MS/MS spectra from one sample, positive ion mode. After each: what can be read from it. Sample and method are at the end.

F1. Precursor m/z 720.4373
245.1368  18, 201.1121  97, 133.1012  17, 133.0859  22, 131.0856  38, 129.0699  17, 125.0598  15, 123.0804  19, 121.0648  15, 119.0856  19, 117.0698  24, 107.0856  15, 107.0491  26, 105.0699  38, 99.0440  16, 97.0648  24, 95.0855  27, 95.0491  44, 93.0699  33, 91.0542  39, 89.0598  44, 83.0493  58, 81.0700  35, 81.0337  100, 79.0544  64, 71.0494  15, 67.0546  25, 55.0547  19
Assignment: Formula candidates: C32H66NO16+ (score 0.55, explains 100%). If right, neutral C32H62O16, [M+NH4]+. Assuming C32H66NO16+: fragment formulas: 201.1121 C10H17O4+, 131.0856 C10H11+, 129.0699 C10H9+, 125.0598 C7H9O2+, 123.0804 C8H11O+, 121.0648 C8H9O+, 119.0856 C9H11+, 117.0698 C9H9+, 107.0856 C8H11+, 107.0491 C7H7O+, 105.0699 C8H9+, 99.0440 C5H7O2+, 97.0648 C6H9O+, 95.0855 C7H11+, 95.0491 C6H7O+, 93.0699 C7H9+, 91.0542 C7H7+, 89.0598 C4H9O2+, 83.0493 C5H7O+, 81.0700 C6H9+, 81.0337 C5H5O+, 79.0544 C6H7+, 71.0494 C4H7O+, 67.0546 C5H7+, 55.0547 C4H7+. Retention 3.9 min.

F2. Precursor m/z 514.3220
479.2850  3, 391.2337  1, 347.2065  3, 303.1798  8, 259.1539  12 [C13H23O5+], 216.1313  5, 215.1280  100 [C11H19O4+], 197.1171  2, 189.1122  2, 177.1124  1, 133.0860  6, 125.0961  6 [C8H13O+], 107.0856  2, 99.0440  2, 97.1012  5 [C7H13+], 89.0598  13 [C4H9O2+], 87.0442  1, 83.0856  1, 79.0545  1, 73.0286  1, 67.0545  1, 55.0547  1
Assignment: Ion C23H48NO11+, likely [M+NH4]+ of C23H44O11; structure open. Retention 4.0 min.
Possible structures for C23H44O11 [M+NH4]+ (probability): O=C(O)CCCCCCCC(=O)OCCOCCOCCOCCOCCOCCOCCO (in silico): 0.15; O=C(CCCCCCCC(=O)OCCOCCOCCOCCO)OCCOCCOCCO (in silico): 0.07; none of these: 0.78

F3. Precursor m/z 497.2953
347.2061  2, 303.1798  6 [C15H27O6+], 259.1540  11 [C13H23O5+], 241.1436  1, 216.1314  5, 215.1280  100 [C11H19O4+], 197.1170  3, 189.1122  2, 135.0805  1, 133.0860  6, 125.0961  8 [C8H13O+], 107.0856  3, 99.0440  3, 97.1012  7 [C7H13+], 93.0701  2, 91.0542  1, 89.0598  15 [C4H9O2+], 87.0441  1, 83.0857  3, 83.0492  1, 81.0701  2, 81.0337  1, 79.0544  2, 73.0287  2, 67.0546  2, 55.0547  3
Assignment: Ion C23H45O11+, likely [M+H]+ of C23H44O11; structure open. Retention 4.0 min.
Possible structures for C23H44O11 [M+H]+ (probability): O=C(CCCCCCCC(=O)OCCOCCOCCOCCO)OCCOCCOCCO (in silico): 0.08; O=C(O)CCCCCCCC(=O)OCCOCCOCCOCCOCCOCCOCCO (in silico): 0.05; none of these: 0.87

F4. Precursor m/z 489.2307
489.2304  100 [C21H38NaO11+ precursor], 471.2198  2 [C21H36NaO10+], 431.2256  11 [C19H36NaO9+], 320.1405  2, 319.1362  29 [C12H24NaO8+], 275.1100  5 [C10H20NaO7+], 261.1304  2 [C10H22NaO6+], 133.0861  4, 131.0853  2 [C10H11+], 119.0856  2 [C9H11+], 107.0855  1, 107.0492  1, 105.0698  2 [C8H9+], 102.0676  2, 97.0649  1, 95.0853  1, 95.0490  2 [C6H7O+], 93.0698  2 [C7H9+], 91.0543  2 [C7H7+], 89.0598  7 [C4H9O2+], 87.0441  3 [C4H7O2+], 83.0494  5 [C5H7O+], 81.0700  2 [C6H9+], 81.0337  5 [C5H5O+], 79.0543  3 [C6H7+], 73.0286  2 [C3H5O2+], 71.0494  1, 67.0545  2 [C5H7+]
Assignment: Ion C21H38NaO11+, likely [M+Na]+ of C21H38O11; structure open. Retention 4.0 min.

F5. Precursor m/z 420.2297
420.2282  9 [C25H30N3O3+ precursor], 403.2328  3, 296.1473  8, 295.1439  100 [C18H19N2O2+], 235.1221  2, 209.1175  7 [C12H17O3+], 177.1122  5, 165.0912  14 [C10H13O2+], 164.0705  1, 147.0804  2, 133.0860  18, 130.0652  3, 126.0914  7 [C7H12NO+], 122.0680  1, 121.0648  41 [C8H9O+], 119.0491  1, 102.0677  3, 95.0491  2, 93.0700  9 [C7H9+], 91.0542  2, 89.0598  34, 87.0441  4, 83.0857  7 [C6H11+], 80.0546  3, 73.0650  1, 73.0287  5 [C3H5O2+], 58.0417  1, 55.0547  5 [C4H7+]
Assignment: Tentative composition C25H30N3O3+. A better scan would help confirm this. Retention 4.0 min.

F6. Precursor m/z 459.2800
447.3471  3, 177.1122  9, 138.0326  2, 133.0860  52, 133.0647  2, 131.0856  5 [C10H11+], 131.0701  2, 129.0699  1, 121.1012  1, 117.0701  3, 109.0652  2, 107.0705  3, 107.0488  2, 105.0700  2, 95.0855  3, 95.0492  4, 93.0702  2, 91.0541  1, 89.0598  100 [C4H9O2+], 87.0441  12 [C4H7O2+], 83.0493  5 [C5H7O+], 81.0701  3, 81.0338  5 [C5H5O+], 79.0544  4, 73.0651  1, 73.0287  5 [C3H5O2+], 67.0546  1, 55.0547  3
Assignment: [M+H]+ of C20H42O11; probably decaethylene glycol, OCCOCCOCCOCCOCCOCCOCCOCCOCCOCCO or a near isomer. Retention 4.0 min.
Possible structures for C20H42O11 [M+H]+ (probability): decaethylene glycol, OCCOCCOCCOCCOCCOCCOCCOCCOCCOCCO: 0.45; none of these: 0.55

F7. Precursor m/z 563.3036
563.3044  100 [C25H48NaO12+ precursor], 157.1012  2 [C12H13+], 149.0966  3 [C10H13O+], 143.0861  2 [C11H11+], 133.0860  6, 131.0855  5 [C10H11+], 123.0809  2 [C8H11O+], 119.0856  3 [C9H11+], 117.0699  4 [C9H9+], 109.0650  2 [C7H9O+], 107.0854  3 [C8H11+], 107.0492  3 [C7H7O+], 105.0700  6 [C8H9+], 97.0647  4 [C6H9O+], 95.0855  4 [C7H11+], 95.0491  6 [C6H7O+], 93.0700  5 [C7H9+], 91.0543  5 [C7H7+], 89.0598  15 [C4H9O2+], 87.0441  6 [C4H7O2+], 83.0493  10 [C5H7O+], 81.0700  7 [C6H9+], 81.0337  11 [C5H5O+], 79.0544  11 [C6H7+], 73.0288  4 [C3H5O2+], 71.0494  3 [C4H7O+], 67.0546  4 [C5H7+], 55.0548  4 [C4H7+]
Assignment: Ion C25H48NaO12+, likely [M+Na]+ of C25H48O12; structure open. This ion alone may not settle the call. Retention 4.0 min.

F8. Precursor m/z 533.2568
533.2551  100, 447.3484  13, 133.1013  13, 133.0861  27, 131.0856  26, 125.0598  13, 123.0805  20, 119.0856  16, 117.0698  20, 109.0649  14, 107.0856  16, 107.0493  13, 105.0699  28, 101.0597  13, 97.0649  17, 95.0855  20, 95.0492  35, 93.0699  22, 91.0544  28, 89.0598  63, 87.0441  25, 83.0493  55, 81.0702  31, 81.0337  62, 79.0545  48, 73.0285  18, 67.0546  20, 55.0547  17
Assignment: Small ions: 131.0856 C10H11+, 125.0598 C7H9O2+, 123.0805 C8H11O+, 119.0856 C9H11+, 117.0698 C9H9+, 109.0649 C7H9O+, 107.0856 C8H11+, 107.0493 C7H7O+, 105.0699 C8H9+, 101.0597 C5H9O2+, 97.0649 C6H9O+, 95.0855 C7H11+, 95.0492 C6H7O+, 93.0699 C7H9+, 91.0544 C7H7+, 89.0598 C4H9O2+, 87.0441 C4H7O2+, 83.0493 C5H7O+, 81.0702 C6H9+, 81.0337 C5H5O+, 79.0545 C6H7+, 73.0285 C3H5O2+, 67.0546 C5H7+, 55.0547 C4H7+. Often a marker: 91.0544 (benzyl or tropylium), 89.0598 (polyethylene glycol unit); isomers are possible. Formula candidates: C25H41O12+ (score 0.30, explains 100%); C29H41O7S+ (score 0.12, explains 100%). Retention 4.0 min.

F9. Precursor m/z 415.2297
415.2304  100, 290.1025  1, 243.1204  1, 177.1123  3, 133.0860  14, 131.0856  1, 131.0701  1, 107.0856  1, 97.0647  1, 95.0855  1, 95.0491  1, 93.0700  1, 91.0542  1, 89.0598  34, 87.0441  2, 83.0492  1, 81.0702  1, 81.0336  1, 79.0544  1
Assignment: Formula candidates: C19H36NaO8+ (score 0.53, explains 97%). If right, neutral C19H36O8, [M+Na]+. Assuming C19H36NaO8+: peaks explained: 89.0598 C4H9O2+, 87.0441 C4H7O2+. Retention 4.1 min.

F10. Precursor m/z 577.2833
577.2827  100 [C25H46NaO13+ precursor], 519.2770  13 [C23H44NaO11+], 407.1892  7 [C16H32NaO10+], 363.1625  11 [C14H28NaO9+], 149.0962  7 [C10H13O+], 133.0860  16, 131.0855  16 [C10H11+], 129.0700  7 [C10H9+], 125.0598  7 [C7H9O2+], 123.0807  8 [C8H11O+], 119.0856  8 [C9H11+], 117.0699  9 [C9H9+], 107.0856  9 [C8H11+], 107.0492  10 [C7H7O+], 105.0698  17 [C8H9+], 97.0648  11 [C6H9O+], 95.0855  12 [C7H11+], 95.0492  20 [C6H7O+], 93.0699  15 [C7H9+], 91.0542  15 [C7H7+], 89.0597  35 [C4H9O2+], 87.0442  9 [C4H7O2+], 83.0493  29 [C5H7O+], 81.0700  20 [C6H9+], 81.0337  40 [C5H5O+], 79.0544  29 [C6H7+], 67.0546  12 [C5H7+], 55.0547  13 [C4H7+]
Assignment: Ion C25H46NaO13+, likely [M+Na]+ of C25H46O13; structure open. This ion alone may not settle the call. Retention 4.1 min.

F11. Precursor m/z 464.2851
447.3476  3, 209.1170  10 [C12H17O3+], 177.1126  12, 165.0911  34 [C10H13O2+], 147.0805  8 [C10H11O+], 133.0859  53, 131.0857  4 [C10H11+], 131.0704  5 [C6H11O3+], 124.0809  5, 121.0648  69 [C8H9O+], 115.0752  9 [C6H11O2+], 105.0700  6 [C8H9+], 102.0675  9, 99.0440  3, 97.0648  5 [C6H9O+], 95.0854  5 [C7H11+], 95.0493  8 [C6H7O+], 93.0700  15 [C7H9+], 91.0544  8 [C7H7+], 89.0598  100 [C4H9O2+], 87.0442  20 [C4H7O2+], 83.0493  11 [C5H7O+], 81.0700  6 [C6H9+], 81.0337  8 [C5H5O+], 80.0546  11, 79.0544  8 [C6H7+], 73.0287  28 [C3H5O2+], 58.0418  3
Assignment: Tentatively OCCOCCOCCOCCOCCOCCOCCOCCOc1ccccc1 (C22H38O9, [M+NH4]+). Retention 4.1 min.
Possible structures for C22H38O9 [M+NH4]+ (probability): OCCOCCOCCOCCOCCOCCOCCOCCOc1ccccc1: 0.57; C#CCOCCOCCOCCOCCOCCOCCOCCOCCOCC#C: 0.03; none of these: 0.40

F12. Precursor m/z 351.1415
351.1420  100 [C16H24NaO7+ precursor], 292.1226  3, 291.1203  70 [C14H20NaO5+], 291.0880  3, 231.0993  13 [C12H16NaO3+], 209.1169  7 [C12H17O3+], 167.1069  2, 149.0963  31 [C10H13O+], 133.1011  2, 133.0863  2, 131.0857  15 [C10H11+], 121.1010  2, 119.0860  2, 107.0856  9 [C8H11+], 105.0699  7 [C8H9+], 95.0493  3 [C6H7O+], 93.0698  6 [C7H9+], 91.0542  7 [C7H7+], 89.0599  8 [C4H9O2+], 87.0442  11 [C4H7O2+], 86.0602  2, 83.0494  3 [C5H7O+], 81.0698  2, 81.0336  3, 79.0544  7 [C6H7+], 73.0284  2, 69.0700  2, 55.0549  2
Assignment: Tentative composition C16H24NaO7+. Retention 4.1 min.

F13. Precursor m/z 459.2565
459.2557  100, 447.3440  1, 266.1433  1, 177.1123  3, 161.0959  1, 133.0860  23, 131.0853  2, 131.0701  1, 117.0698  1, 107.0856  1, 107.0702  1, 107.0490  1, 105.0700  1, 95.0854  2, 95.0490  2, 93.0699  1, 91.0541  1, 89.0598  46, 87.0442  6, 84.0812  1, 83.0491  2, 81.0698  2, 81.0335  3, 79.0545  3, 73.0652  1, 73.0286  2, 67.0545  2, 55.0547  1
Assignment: Small ions: 89.0598 C4H9O2+, 87.0442 C4H7O2+, 81.0335 C5H5O+, 79.0545 C6H7+. Often a marker: 89.0598 (polyethylene glycol unit); isomers are possible. Formula candidates: C21H40NaO9+ (score 0.23, explains 95%). Retention 4.1 min.

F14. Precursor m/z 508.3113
447.3473  8, 225.1847  12 [C14H25O2+], 199.1333  10 [C11H19O3+], 177.1128  16, 165.0914  16 [C10H13O2+], 133.0860  59, 131.0859  7 [C10H11+], 121.0649  35 [C8H9O+], 115.0754  14 [C6H11O2+], 105.0698  11 [C8H9+], 103.0390  11 [C4H7O3+], 102.0677  17, 95.0493  10 [C6H7O+], 93.0699  15 [C7H9+], 91.0540  8 [C7H7+], 89.0598  100 [C4H9O2+], 87.0442  26 [C4H7O2+], 83.0493  15 [C5H7O+], 81.0699  11 [C6H9+], 81.0337  16 [C5H5O+], 80.0545  13, 79.0544  15 [C6H7+], 73.0651  9 [C4H9O+], 73.0287  43 [C3H5O2+], 71.0494  7 [C4H7O+], 67.0546  8 [C5H7+], 58.0419  11, 55.0548  9 [C4H7+]
Assignment: Ion C24H46NO10+, likely [M+NH4]+ of C24H42O10; structure open. Retention 4.1 min.

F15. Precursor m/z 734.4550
347.2065  3, 303.1797  9 [C15H27O6+], 259.1539  16 [C13H23O5+], 241.1433  3, 216.1313  5, 215.1280  100 [C11H19O4+], 197.1172  4, 177.1120  4, 133.0859  19, 131.0855  4, 125.0961  8 [C8H13O+], 107.0855  4, 105.0699  4, 99.0440  4 [C5H7O2+], 97.1012  8 [C7H13+], 95.0491  4 [C6H7O+], 93.0699  4, 91.0542  4 [C7H7+], 89.0597  40 [C4H9O2+], 87.0441  6 [C4H7O2+], 83.0856  3, 83.0492  6 [C5H7O+], 81.0700  4 [C6H9+], 81.0336  10 [C5H5O+], 79.0544  7 [C6H7+], 71.0494  3, 67.0546  5 [C5H7+], 55.0547  4
Assignment: Ion C33H68NO16+, likely [M+NH4]+ of C33H64O16; structure open. Retention 4.2 min.

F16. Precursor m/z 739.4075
739.4091  55 [C33H64NaO16+ precursor], 157.1016  15 [C12H13+], 149.0963  15 [C10H13O+], 133.1011  16, 133.0860  31, 131.0856  37 [C10H11+], 129.0699  19 [C10H9+], 125.0598  13 [C7H9O2+], 123.0805  18 [C8H11O+], 119.0856  19 [C9H11+], 117.0700  24 [C9H9+], 109.0649  17 [C7H9O+], 107.0855  16 [C8H11+], 107.0491  23 [C7H7O+], 105.0700  41 [C8H9+], 97.0648  24 [C6H9O+], 95.0856  22 [C7H11+], 95.0492  46 [C6H7O+], 93.0699  31 [C7H9+], 91.0543  40 [C7H7+], 89.0598  57 [C4H9O2+], 87.0442  15 [C4H7O2+], 83.0493  59 [C5H7O+], 81.0701  34 [C6H9+], 81.0337  100 [C5H5O+], 79.0544  64 [C6H7+], 67.0546  23 [C5H7+], 55.0548  19 [C4H7+]
Assignment: Ion C33H64NaO16+, likely [M+Na]+ of C33H64O16; structure open. This ion alone may not settle the call. Retention 4.2 min.

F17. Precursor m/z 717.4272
303.1798  9 [C15H27O6+], 259.1537  15 [C13H23O5+], 215.1279  100 [C11H19O4+], 133.0859  24, 131.0855  14 [C10H11+], 125.0961  10 [C8H13O+], 123.0803  7 [C8H11O+], 119.0855  7 [C9H11+], 117.0699  8 [C9H9+], 107.0855  9 [C8H11+], 107.0492  9 [C7H7O+], 105.0699  13 [C8H9+], 99.0440  7 [C5H7O2+], 97.1012  9 [C7H13+], 97.0648  9 [C6H9O+], 95.0855  9 [C7H11+], 95.0491  16 [C6H7O+], 93.0699  13 [C7H9+], 91.0542  14 [C7H7+], 89.0597  52 [C4H9O2+], 87.0441  11 [C4H7O2+], 83.0493  20 [C5H7O+], 81.0700  13 [C6H9+], 81.0336  38 [C5H5O+], 79.0544  24 [C6H7+], 73.0286  7 [C3H5O2+], 67.0546  10 [C5H7+], 55.0547  9 [C4H7+]
Assignment: Tentative composition C33H65O16+. This ion alone may not settle the call. Retention 4.2 min.

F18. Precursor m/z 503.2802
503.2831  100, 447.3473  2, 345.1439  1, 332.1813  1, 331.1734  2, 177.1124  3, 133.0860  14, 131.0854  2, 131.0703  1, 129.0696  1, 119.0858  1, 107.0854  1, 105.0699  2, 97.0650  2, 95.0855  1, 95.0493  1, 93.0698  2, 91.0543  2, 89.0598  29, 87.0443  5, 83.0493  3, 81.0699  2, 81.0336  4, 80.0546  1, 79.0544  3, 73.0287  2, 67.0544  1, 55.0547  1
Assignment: Small ions: 131.0854 C10H11+, 105.0699 C8H9+, 97.0650 C6H9O+, 93.0698 C7H9+, 91.0543 C7H7+, 89.0598 C4H9O2+, 87.0443 C4H7O2+, 83.0493 C5H7O+, 81.0699 C6H9+, 81.0336 C5H5O+, 79.0544 C6H7+, 73.0287 C3H5O2+. Often a marker: 89.0598 (polyethylene glycol unit); isomers are possible. Retention 4.2 min.

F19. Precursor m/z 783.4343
157.1014  14 [C12H13+], 149.0963  15 [C10H13O+], 133.1010  15, 133.0859  16, 133.0649  13 [C9H9O+], 131.0855  36 [C10H11+], 129.0699  17 [C10H9+], 125.0597  15 [C7H9O2+], 123.0804  18 [C8H11O+], 121.0647  13 [C8H9O+], 119.0856  20 [C9H11+], 117.0699  20 [C9H9+], 109.0648  14 [C7H9O+], 107.0856  15 [C8H11+], 107.0491  23 [C7H7O+], 105.0699  37 [C8H9+], 97.0648  22 [C6H9O+], 95.0855  22 [C7H11+], 95.0492  42 [C6H7O+], 93.0699  31 [C7H9+], 91.0542  38 [C7H7+], 89.0598  36 [C4H9O2+], 83.0493  52 [C5H7O+], 81.0700  30 [C6H9+], 81.0336  100 [C5H5O+], 79.0544  60 [C6H7+], 67.0546  22 [C5H7+], 55.0547  19 [C4H7+]
Assignment: Tentative composition C35H68NaO17+. This ion alone may not settle the call. Retention 4.2 min.

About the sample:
Organism: Homo sapiens
Mass spectrometer: Q Exactive
Method: C18 RP-UHPLC Q Exactive positive
Material: feces
Swab type: S1
Extract: 90% methanol
Dataset: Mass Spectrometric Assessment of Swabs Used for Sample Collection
